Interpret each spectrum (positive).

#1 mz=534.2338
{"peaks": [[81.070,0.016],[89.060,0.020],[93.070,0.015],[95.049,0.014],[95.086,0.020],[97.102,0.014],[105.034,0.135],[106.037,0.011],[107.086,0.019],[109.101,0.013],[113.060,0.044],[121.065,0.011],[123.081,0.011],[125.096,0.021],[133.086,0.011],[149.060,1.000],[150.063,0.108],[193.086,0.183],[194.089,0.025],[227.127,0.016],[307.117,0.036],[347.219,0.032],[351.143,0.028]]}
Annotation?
Tentative composition C27H36NO10+. Confidence 0.52. Retention time: 312 s.
Structure candidates for C27H32O10 [M+NH4]+, most likely first: O=C(CCCC(=O)OCCOCCOC(=O)c1ccccc1)OCCOCCOC(=O)c1ccccc1 (in silico) 0.14; not listed 0.86
Assigned peaks: 105.034: C7H5O+; 113.060: C6H9O2+; 149.060: C9H9O2+; 193.086: C11H13O3+

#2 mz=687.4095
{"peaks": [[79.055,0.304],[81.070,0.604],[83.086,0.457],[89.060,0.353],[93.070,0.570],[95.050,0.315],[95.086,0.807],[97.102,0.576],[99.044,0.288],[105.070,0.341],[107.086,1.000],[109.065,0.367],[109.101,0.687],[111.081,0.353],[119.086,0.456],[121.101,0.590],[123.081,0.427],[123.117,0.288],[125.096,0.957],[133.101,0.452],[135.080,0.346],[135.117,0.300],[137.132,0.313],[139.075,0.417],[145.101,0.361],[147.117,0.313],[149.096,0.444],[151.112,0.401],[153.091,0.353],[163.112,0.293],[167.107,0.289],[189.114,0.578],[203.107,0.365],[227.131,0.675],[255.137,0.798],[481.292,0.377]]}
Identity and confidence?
Fragments with one fitting formula: 147.117 C11H15+, 145.101 C11H13+, 137.132 C10H17+, 135.117 C10H15+, 123.117 C9H15+, 119.086 C9H11+, 111.081 C7H11O+, 109.101 C8H13+, 109.065 C7H9O+, 107.086 C8H11+, 105.070 C8H9+, 99.044 C5H7O2+, 97.102 C7H13+, 95.086 C7H11+, 95.050 C6H7O+, 93.070 C7H9+, 89.060 C4H9O2+, 83.086 C6H11+, 81.070 C6H9+, 79.055 C6H7+. Retention time: 311 s.

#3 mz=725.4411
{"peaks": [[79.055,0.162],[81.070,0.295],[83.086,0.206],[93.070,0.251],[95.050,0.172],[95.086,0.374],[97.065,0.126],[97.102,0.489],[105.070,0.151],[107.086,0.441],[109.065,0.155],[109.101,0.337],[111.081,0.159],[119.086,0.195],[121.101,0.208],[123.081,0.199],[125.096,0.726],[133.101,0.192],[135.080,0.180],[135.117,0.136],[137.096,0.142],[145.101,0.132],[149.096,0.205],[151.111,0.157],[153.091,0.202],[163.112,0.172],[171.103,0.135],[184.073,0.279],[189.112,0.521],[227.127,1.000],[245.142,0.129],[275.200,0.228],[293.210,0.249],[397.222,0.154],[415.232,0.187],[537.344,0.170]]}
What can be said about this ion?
Fragments with one fitting formula: 145.101 C11H13+, 137.096 C9H13O+, 135.117 C10H15+, 119.086 C9H11+, 111.081 C7H11O+, 109.101 C8H13+, 109.065 C7H9O+, 107.086 C8H11+, 105.070 C8H9+, 97.102 C7H13+, 97.065 C6H9O+, 95.086 C7H11+, 95.050 C6H7O+, 93.070 C7H9+, 83.086 C6H11+, 81.070 C6H9+, 79.055 C6H7+. Tentative formulas, best first: C46H61O7+ (score 0.43, explains 96%). Retention time: 311 s.

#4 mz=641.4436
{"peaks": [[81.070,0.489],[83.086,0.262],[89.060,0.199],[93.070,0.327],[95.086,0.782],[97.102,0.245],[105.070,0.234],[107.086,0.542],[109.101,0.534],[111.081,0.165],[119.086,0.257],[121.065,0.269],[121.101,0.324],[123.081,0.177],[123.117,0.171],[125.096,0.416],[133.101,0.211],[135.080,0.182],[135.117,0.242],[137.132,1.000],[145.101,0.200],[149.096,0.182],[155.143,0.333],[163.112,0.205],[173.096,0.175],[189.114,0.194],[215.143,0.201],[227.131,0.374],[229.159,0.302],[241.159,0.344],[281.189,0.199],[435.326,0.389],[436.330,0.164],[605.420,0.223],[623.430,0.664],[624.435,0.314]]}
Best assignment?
Fragments with one fitting formula: 155.143 C10H19O+, 145.101 C11H13+, 137.132 C10H17+, 135.117 C10H15+, 123.117 C9H15+, 121.065 C8H9O+, 119.086 C9H11+, 111.081 C7H11O+, 109.101 C8H13+, 107.086 C8H11+, 105.070 C8H9+, 97.102 C7H13+, 95.086 C7H11+, 93.070 C7H9+, 89.060 C4H9O2+, 83.086 C6H11+, 81.070 C6H9+. Retention time: 315 s.

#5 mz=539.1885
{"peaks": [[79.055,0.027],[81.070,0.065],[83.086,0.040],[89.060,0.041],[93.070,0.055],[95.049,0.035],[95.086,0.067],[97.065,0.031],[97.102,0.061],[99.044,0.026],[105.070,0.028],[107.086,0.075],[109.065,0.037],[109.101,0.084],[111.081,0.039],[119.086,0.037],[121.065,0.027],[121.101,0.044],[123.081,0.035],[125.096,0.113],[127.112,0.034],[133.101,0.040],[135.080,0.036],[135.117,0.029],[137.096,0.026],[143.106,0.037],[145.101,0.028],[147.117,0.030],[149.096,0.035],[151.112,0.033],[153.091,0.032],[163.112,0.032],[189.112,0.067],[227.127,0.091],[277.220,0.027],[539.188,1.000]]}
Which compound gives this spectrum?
Likely formula C27H32O10 ([M+Na]+, ion C27H32NaO10+). Another ion of the same compound would help confirm this. Confidence 0.76. Retention time: 312 s.
Assigned peaks: 79.055: C6H7+; 81.070: C6H9+; 83.086: C6H11+; 89.060: C4H9O2+; 93.070: C7H9+; 95.049: C6H7O+; 95.086: C7H11+; 97.065: C6H9O+; 97.102: C7H13+; 99.044: C5H7O2+; 105.070: C8H9+; 107.086: C8H11+; 109.065: C7H9O+; 109.101: C8H13+; 111.081: C7H11O+; 119.086: C9H11+; 121.065: C8H9O+; 127.112: C8H15O+; 135.117: C10H15+; 137.096: C9H13O+; 143.106: C8H15O2+; 145.101: C11H13+; 147.117: C11H15+; 151.112: C10H15O+; 163.112: C11H15O+; 189.112: C9H17O4+; 227.127: C12H19O4+; 539.188: precursor

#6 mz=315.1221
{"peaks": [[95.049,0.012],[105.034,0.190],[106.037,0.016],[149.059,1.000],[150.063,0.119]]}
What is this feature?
[M+H]+ of C18H18O5; probably Diethylene glycol dibenzoate, O=C(OCCOCCOC(=O)c1ccccc1)c1ccccc1 or a near isomer. Confidence 0.89. Retention time: 312 s.
Structure candidates for C18H18O5 [M+H]+, most likely first: Diethylene glycol dibenzoate, O=C(OCCOCCOC(=O)c1ccccc1)c1ccccc1 0.42; not listed 0.58
Assigned peaks: 105.034: C7H5O+; 149.059: C9H9O2+

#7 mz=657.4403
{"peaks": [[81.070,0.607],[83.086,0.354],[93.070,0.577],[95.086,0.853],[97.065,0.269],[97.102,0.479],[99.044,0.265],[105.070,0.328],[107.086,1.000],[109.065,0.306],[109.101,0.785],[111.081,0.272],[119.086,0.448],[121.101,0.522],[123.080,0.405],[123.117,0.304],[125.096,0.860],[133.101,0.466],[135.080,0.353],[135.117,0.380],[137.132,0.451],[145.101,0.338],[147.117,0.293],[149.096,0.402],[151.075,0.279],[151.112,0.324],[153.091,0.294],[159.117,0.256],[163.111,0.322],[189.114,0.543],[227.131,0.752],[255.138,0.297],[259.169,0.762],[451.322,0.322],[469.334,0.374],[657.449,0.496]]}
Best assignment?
Fragments with one fitting formula: 159.117 C12H15+, 147.117 C11H15+, 145.101 C11H13+, 137.132 C10H17+, 135.117 C10H15+, 123.117 C9H15+, 119.086 C9H11+, 111.081 C7H11O+, 109.101 C8H13+, 109.065 C7H9O+, 107.086 C8H11+, 105.070 C8H9+, 99.044 C5H7O2+, 97.102 C7H13+, 97.065 C6H9O+, 95.086 C7H11+, 93.070 C7H9+, 83.086 C6H11+, 81.070 C6H9+. Retention time: 311 s.

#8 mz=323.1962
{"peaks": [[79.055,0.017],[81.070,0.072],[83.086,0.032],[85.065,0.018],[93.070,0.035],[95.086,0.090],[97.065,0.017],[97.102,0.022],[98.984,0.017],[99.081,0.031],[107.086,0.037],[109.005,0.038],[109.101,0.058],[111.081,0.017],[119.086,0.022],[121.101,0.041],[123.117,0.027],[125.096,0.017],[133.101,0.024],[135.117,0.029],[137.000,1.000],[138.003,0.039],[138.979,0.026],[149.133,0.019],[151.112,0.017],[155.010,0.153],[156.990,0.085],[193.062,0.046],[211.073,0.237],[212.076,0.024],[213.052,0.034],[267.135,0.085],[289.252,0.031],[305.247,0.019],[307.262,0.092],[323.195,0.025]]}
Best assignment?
Tentative composition C15H32O5P+. A better scan would help confirm this. Confidence 0.61. Retention time: 313 s.
Structure candidates for C15H31O5P [M+H]+, most likely first: butyl 3-dibutoxyphosphorylpropanoate, CCCCOC(=O)CCP(=O)(OCCCC)OCCCC 0.38; not listed 0.62
Assigned peaks: 81.070: C6H9+; 95.086: C7H11+; 109.101: C8H13+; 137.000: C3H6O4P+; 155.010: C3H8O5P+; 193.062: C7H14O4P+; 211.073: C7H16O5P+; 267.135: C11H24O5P+ loss of C4H8; 323.195: precursor

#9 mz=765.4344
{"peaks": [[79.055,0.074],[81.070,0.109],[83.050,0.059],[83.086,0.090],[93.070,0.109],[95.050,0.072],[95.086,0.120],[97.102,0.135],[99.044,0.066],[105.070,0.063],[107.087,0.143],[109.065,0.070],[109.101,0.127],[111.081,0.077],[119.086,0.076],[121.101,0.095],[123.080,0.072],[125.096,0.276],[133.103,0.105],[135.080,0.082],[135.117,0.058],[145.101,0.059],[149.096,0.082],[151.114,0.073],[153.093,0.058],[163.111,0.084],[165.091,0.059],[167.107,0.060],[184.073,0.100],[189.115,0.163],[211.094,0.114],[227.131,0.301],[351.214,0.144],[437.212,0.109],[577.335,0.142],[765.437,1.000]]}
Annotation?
Fragments with one fitting formula: 145.101 C11H13+, 135.117 C10H15+, 119.086 C9H11+, 111.081 C7H11O+, 109.101 C8H13+, 109.065 C7H9O+, 105.070 C8H9+, 99.044 C5H7O2+, 97.102 C7H13+, 95.086 C7H11+, 95.050 C6H7O+, 93.070 C7H9+, 83.086 C6H11+, 83.050 C5H7O+, 81.070 C6H9+, 79.055 C6H7+. Retention time: 310 s.

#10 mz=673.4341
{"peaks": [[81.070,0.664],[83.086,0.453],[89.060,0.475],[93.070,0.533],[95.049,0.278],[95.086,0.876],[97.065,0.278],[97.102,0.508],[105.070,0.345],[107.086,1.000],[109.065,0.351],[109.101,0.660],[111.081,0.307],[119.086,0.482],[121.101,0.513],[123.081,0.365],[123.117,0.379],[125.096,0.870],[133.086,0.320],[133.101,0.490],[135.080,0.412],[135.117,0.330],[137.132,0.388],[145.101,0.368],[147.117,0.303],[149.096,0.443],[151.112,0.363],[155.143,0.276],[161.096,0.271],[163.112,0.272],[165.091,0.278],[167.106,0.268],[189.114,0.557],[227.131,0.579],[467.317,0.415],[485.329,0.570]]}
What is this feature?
Fragments with one fitting formula: 155.143 C10H19O+, 147.117 C11H15+, 145.101 C11H13+, 137.132 C10H17+, 135.117 C10H15+, 123.117 C9H15+, 119.086 C9H11+, 111.081 C7H11O+, 109.101 C8H13+, 109.065 C7H9O+, 107.086 C8H11+, 105.070 C8H9+, 97.102 C7H13+, 97.065 C6H9O+, 95.086 C7H11+, 95.049 C6H7O+, 93.070 C7H9+, 89.060 C4H9O2+, 83.086 C6H11+, 81.070 C6H9+. Retention time: 311 s.

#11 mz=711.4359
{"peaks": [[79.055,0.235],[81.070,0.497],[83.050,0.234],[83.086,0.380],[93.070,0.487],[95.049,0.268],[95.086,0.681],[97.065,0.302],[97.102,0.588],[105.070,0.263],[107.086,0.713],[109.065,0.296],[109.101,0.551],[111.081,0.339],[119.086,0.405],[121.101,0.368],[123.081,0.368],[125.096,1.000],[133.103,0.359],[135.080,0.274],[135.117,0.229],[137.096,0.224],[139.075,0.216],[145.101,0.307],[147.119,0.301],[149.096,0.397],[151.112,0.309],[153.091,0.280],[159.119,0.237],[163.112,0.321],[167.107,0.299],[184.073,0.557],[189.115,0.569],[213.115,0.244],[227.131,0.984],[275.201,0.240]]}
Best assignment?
Fragments with one fitting formula: 151.112 C10H15O+, 145.101 C11H13+, 137.096 C9H13O+, 135.117 C10H15+, 119.086 C9H11+, 111.081 C7H11O+, 109.101 C8H13+, 109.065 C7H9O+, 107.086 C8H11+, 105.070 C8H9+, 97.102 C7H13+, 97.065 C6H9O+, 95.086 C7H11+, 95.049 C6H7O+, 93.070 C7H9+, 83.086 C6H11+, 83.050 C5H7O+, 81.070 C6H9+, 79.055 C6H7+. Tentative formulas, best first: C44H59N2O6+ (score 0.10, explains 96%). Retention time: 310 s.

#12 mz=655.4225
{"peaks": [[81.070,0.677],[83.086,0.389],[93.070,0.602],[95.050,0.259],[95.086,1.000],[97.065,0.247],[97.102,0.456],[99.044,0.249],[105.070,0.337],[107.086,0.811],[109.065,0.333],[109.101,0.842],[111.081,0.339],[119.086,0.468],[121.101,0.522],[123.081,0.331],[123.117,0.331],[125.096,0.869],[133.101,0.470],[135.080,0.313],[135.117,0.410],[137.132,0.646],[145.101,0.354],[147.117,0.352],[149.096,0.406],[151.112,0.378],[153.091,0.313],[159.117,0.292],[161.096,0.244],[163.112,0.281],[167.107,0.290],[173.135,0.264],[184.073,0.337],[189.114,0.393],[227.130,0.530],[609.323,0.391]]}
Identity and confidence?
Fragments with one fitting formula: 159.117 C12H15+, 147.117 C11H15+, 145.101 C11H13+, 137.132 C10H17+, 135.117 C10H15+, 123.117 C9H15+, 119.086 C9H11+, 111.081 C7H11O+, 109.101 C8H13+, 109.065 C7H9O+, 107.086 C8H11+, 105.070 C8H9+, 99.044 C5H7O2+, 97.102 C7H13+, 97.065 C6H9O+, 95.086 C7H11+, 95.050 C6H7O+, 93.070 C7H9+, 83.086 C6H11+, 81.070 C6H9+. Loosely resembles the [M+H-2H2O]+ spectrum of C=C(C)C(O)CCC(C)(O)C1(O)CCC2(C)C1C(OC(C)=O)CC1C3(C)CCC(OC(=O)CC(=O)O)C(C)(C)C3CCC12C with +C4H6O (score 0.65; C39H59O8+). Retention time: 313 s.

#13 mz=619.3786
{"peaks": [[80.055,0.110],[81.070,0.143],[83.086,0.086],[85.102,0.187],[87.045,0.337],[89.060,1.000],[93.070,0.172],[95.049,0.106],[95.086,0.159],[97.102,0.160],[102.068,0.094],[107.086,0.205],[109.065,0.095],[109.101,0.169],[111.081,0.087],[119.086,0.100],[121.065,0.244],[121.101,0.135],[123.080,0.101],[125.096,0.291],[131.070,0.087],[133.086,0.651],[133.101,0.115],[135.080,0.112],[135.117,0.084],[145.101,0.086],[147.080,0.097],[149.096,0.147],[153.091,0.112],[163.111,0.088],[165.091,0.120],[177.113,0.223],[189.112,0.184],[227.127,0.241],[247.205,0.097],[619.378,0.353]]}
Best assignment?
Fragments with one fitting formula: 145.101 C11H13+, 135.117 C10H15+, 131.070 C6H11O3+, 121.065 C8H9O+, 119.086 C9H11+, 111.081 C7H11O+, 109.101 C8H13+, 109.065 C7H9O+, 107.086 C8H11+, 97.102 C7H13+, 95.086 C7H11+, 95.049 C6H7O+, 93.070 C7H9+, 89.060 C4H9O2+, 87.045 C4H7O2+, 85.102 C6H13+, 83.086 C6H11+, 81.070 C6H9+. Retention time: 312 s.

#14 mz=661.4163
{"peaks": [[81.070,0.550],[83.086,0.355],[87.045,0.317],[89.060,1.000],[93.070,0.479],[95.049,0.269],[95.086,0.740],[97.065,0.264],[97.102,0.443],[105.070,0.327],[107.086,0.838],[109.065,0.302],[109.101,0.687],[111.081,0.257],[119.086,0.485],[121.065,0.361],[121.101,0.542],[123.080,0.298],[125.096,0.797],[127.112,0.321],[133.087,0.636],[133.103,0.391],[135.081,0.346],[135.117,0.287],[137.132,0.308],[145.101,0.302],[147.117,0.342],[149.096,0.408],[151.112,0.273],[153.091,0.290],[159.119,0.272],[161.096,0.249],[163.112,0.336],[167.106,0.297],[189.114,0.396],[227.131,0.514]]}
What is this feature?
Fragments with one fitting formula: 147.117 C11H15+, 145.101 C11H13+, 137.132 C10H17+, 135.117 C10H15+, 127.112 C8H15O+, 121.065 C8H9O+, 119.086 C9H11+, 111.081 C7H11O+, 109.101 C8H13+, 109.065 C7H9O+, 107.086 C8H11+, 105.070 C8H9+, 97.102 C7H13+, 97.065 C6H9O+, 95.086 C7H11+, 95.049 C6H7O+, 93.070 C7H9+, 89.060 C4H9O2+, 87.045 C4H7O2+, 83.086 C6H11+, 81.070 C6H9+. Retention time: 311 s.

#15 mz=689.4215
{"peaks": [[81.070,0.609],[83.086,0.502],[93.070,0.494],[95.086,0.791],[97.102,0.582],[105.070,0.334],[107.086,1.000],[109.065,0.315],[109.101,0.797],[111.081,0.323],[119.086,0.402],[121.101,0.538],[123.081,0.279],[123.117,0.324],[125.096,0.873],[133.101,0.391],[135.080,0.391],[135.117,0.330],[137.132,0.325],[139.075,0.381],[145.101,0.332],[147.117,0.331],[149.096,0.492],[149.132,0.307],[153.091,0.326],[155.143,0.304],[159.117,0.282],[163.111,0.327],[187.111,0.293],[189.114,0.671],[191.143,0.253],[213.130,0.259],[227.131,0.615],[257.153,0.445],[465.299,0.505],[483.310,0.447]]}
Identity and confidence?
Fragments with one fitting formula: 159.117 C12H15+, 149.132 C11H17+, 147.117 C11H15+, 145.101 C11H13+, 137.132 C10H17+, 135.117 C10H15+, 123.117 C9H15+, 119.086 C9H11+, 111.081 C7H11O+, 109.101 C8H13+, 109.065 C7H9O+, 107.086 C8H11+, 105.070 C8H9+, 97.102 C7H13+, 95.086 C7H11+, 93.070 C7H9+, 83.086 C6H11+, 81.070 C6H9+. Retention time: 314 s.

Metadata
Source given for the study: drinking fountain
Acquired on: Q Exactive
Preparation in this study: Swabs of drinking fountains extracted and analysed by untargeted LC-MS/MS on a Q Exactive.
Setting: public drinking fountain
Material: drinking fountain swab
Title: Wide MS Course Human Habitat Group 5
